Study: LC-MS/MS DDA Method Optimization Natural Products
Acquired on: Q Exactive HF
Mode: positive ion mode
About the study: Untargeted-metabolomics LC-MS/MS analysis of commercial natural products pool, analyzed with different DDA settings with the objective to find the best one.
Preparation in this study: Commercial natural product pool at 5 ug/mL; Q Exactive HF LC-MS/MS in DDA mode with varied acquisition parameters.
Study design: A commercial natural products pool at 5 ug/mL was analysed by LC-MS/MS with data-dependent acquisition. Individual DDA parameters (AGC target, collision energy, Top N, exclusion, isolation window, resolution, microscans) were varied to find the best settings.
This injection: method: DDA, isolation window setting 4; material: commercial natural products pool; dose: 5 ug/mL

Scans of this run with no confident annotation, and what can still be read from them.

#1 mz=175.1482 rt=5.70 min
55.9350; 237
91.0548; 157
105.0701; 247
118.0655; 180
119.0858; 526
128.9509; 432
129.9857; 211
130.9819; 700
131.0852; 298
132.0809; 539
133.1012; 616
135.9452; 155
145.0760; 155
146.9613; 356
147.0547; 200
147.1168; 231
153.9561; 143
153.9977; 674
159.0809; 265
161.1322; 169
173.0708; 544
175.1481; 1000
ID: Ion formula probably C13H19+.

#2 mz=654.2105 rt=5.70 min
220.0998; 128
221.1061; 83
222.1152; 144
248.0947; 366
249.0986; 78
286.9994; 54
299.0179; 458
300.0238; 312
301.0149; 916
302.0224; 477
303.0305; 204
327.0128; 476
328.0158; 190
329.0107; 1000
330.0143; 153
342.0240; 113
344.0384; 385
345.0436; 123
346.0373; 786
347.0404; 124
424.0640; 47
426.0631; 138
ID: Ion formula probably C32H39BrN5O5+. What was isolated is the M+2 isotope of that ion.

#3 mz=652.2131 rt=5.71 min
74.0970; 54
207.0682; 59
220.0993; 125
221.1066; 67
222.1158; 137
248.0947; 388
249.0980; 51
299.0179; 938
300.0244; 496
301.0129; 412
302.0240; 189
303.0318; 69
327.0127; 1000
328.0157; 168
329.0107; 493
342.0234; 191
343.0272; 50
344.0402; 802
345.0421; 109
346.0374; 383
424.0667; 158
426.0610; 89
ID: Likely formula C32H38BrN5O5 ([M+H]+, ion C32H39BrN5O5+).
Chance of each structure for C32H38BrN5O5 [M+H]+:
- CC(C)CC1C(=O)N2CCCC2C2(O)OC(NC(=O)C3=CN(C)C4Cc5c(Br)[nH]c6cccc(c56)C4=C3)(C(C)C)C(=O)N12 (in silico), p=0.07
- CCC(C)C1C(=O)N2CCCC2C2(O)OC(NC(=O)C3=CN(C)C4Cc5c(Br)[nH]c6cccc(c56)C4=C3)(C(C)C)C(=O)N12 (in silico), p=0.03
- something else, p=0.90
Peaks:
- 74.0970: C4H12N+
- 220.0993: C15H12N2+•
- 222.1158: C15H14N2+•
- 248.0947: C16H12N2O+•
- 299.0179: C15H12BrN2+
- 327.0127: C16H12BrN2O+
- 342.0234: C16H13BrN3O+
- 344.0402: C16H15BrN3O+
- 424.0667: C21H19BrN3O2+

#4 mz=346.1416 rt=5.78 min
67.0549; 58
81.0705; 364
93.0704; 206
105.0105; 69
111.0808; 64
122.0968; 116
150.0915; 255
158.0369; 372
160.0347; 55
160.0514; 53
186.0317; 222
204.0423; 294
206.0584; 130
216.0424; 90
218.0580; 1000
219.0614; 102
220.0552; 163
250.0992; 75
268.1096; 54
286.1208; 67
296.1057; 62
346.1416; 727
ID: [M+H]+ of C16H24ClNO5; a weak lead is COC(=O)C1(C(O)C2C=CCCC2)NC(=O)C(CCCl)C1(C)O or something close to it. Class: Carboxylic acids and derivatives.
Chance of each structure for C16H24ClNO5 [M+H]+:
- COC(=O)C1(C(O)C2C=CCCC2)NC(=O)C(CCCl)C1(C)O, p=0.42
- something else, p=0.58
Peaks:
- 67.0549: C5H7+
- 81.0705: C6H9+
- 93.0704: C7H9+
- 105.0105: C4H6ClO+
- 111.0808: C7H11O+
- 122.0968: C8H12N+
- 150.0915: C9H12NO+
- 158.0369: C7H9ClNO+
- 186.0317: C8H9ClNO2+
- 204.0423: C8H11ClNO3+
- 206.0584: C8H13ClNO3+
- 216.0424: C9H11ClNO3+
- 218.0580: C9H13ClNO3+
- 250.0992: C14H17ClNO+ (loss of C2H8O4)
- 268.1096: C14H19ClNO2+ (loss of C2H6O3)
- 286.1208: C14H21ClNO3+ (loss of C2H4O2)
- 296.1057: C15H19ClNO3+ (loss of CH6O2)
- 346.1416: C16H25ClNO5+ (precursor)

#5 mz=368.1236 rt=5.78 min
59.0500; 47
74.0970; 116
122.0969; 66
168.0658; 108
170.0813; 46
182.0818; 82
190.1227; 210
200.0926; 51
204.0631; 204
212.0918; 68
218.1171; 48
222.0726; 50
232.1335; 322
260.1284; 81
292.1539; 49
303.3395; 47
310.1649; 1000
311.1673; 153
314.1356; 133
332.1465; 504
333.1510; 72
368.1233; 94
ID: Likely formula C16H24ClNO5 ([M+Na]+, ion C16H24ClNNaO5+). Class: Carboxylic acids and derivatives.
Chance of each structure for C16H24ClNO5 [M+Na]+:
- COC(=O)C1(C(O)C2C=CCCC2)NC(=O)C(CCCl)C1(C)O, p=0.24
- something else, p=0.76
Peaks:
- 59.0500: C3H7O+
- 74.0970: C4H12N+
- 122.0969: C8H12N+
- 168.0658: C8H10NO3+
- 170.0813: C8H12NO3+
- 182.0818: C9H12NO3+
- 190.1227: C12H16NO+
- 200.0926: C9H14NO4+
- 204.0631: C9H11NNaO3+
- 212.0918: C10H14NO4+
- 218.1171: C13H16NO2+
- 232.1335: C14H18NO2+
- 260.1284: C15H18NO3+
- 292.1539: C16H22NO4+ (loss of H2ClNaO)
- 310.1649: C16H24NO5+ (loss of ClNa)
- 332.1465: C16H23NNaO5+ (loss of HCl)
- 368.1233: C16H24ClNNaO5+ (precursor)

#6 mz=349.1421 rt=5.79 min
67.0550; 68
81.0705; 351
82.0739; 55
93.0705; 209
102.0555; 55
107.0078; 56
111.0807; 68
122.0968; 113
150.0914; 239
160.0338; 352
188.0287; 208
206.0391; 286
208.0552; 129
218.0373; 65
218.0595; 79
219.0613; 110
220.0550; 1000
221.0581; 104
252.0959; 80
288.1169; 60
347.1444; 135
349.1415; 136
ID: Low-mass fragments fit 150.0914 C9H12NO+, 122.0968 C8H12N+, 111.0807 C7H11O+, 102.0555 C4H8NO2+, 93.0705 C7H9+. No formula scored well. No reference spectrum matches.

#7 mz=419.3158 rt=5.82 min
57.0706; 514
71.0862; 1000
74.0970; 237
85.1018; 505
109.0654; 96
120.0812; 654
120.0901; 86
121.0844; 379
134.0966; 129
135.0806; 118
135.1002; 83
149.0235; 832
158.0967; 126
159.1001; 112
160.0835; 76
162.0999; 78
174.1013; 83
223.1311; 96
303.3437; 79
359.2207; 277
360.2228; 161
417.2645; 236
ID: Low-mass fragments fit 158.0967 C11H12N+, 135.0806 C9H11O+, 134.0966 C9H12N+, 120.0812 C8H10N+, 109.0654 C7H9O+, 85.1018 C6H13+. Often a marker: 120.0812 (phenylalanine immonium); isomers are possible. No formula scored well. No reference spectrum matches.

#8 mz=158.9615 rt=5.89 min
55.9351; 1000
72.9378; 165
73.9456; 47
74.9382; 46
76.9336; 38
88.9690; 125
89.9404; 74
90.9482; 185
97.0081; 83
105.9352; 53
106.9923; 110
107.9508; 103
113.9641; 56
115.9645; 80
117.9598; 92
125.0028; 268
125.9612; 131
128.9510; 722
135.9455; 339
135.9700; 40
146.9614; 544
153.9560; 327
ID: Reads as inorganic or metal-containing ion.
